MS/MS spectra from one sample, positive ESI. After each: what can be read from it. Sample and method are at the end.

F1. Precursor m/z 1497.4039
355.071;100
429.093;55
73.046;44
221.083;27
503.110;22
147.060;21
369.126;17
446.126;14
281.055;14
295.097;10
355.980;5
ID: Likely siloxane background ion. Estimated probability 0.95. RT 467 s.

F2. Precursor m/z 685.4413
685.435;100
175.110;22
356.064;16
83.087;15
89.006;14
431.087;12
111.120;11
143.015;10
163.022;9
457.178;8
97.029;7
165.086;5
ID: Ion formula probably C42H63NaO4P+. This ion alone may not settle the call. RT 515 s.

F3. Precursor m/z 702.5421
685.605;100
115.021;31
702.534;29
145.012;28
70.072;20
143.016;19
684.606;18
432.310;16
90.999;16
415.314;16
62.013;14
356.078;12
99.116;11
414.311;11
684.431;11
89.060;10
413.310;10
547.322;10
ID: Fragments with one fitting formula: 99.116 C7H15+, 89.060 C4H9O2+. RT 521 s.

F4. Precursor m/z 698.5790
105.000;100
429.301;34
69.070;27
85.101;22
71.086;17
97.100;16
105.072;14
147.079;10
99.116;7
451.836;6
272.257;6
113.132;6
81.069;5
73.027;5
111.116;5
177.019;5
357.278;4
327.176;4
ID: Fragments with one fitting formula: 113.132 C8H17+, 99.116 C7H15+, 85.101 C6H13+, 73.027 C3H5O2+, 71.086 C5H11+, 69.070 C5H9+. RT 532 s.

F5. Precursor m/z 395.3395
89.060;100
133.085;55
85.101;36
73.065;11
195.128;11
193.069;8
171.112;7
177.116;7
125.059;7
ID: Fragments with one fitting formula: 89.060 C4H9O2+, 85.101 C6H13+, 73.065 C4H9O+. RT 551 s.

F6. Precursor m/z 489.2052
489.199;100 = precursor
165.055;30 = C9H9O3+
179.102;18 = C6H15N2O4+
275.092;9 = C15H15O5+
ID: Ion formula probably C28H29N2O6+. Estimated probability 0.77. RT 565 s.

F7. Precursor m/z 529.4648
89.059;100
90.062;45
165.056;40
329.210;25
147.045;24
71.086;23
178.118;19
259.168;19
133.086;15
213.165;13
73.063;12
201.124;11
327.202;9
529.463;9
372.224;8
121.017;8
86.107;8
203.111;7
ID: Fragments with one fitting formula: 133.086 C6H13O3+, 89.059 C4H9O2+, 71.086 C5H11+. RT 588 s.

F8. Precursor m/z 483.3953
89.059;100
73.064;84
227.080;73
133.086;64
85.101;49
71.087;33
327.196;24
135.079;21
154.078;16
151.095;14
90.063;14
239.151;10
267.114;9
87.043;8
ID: Fragments with one fitting formula: 89.059 C4H9O2+, 87.043 C4H7O2+, 85.101 C6H13+. RT 648 s.

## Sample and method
MS platform: 6560 Q-TOF LC/MS
Study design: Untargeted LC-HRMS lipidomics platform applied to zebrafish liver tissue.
Run type: pooled QC
Dataset: Lipidomics of zebrafish liver tissues
Keywords: lipidomics
Repository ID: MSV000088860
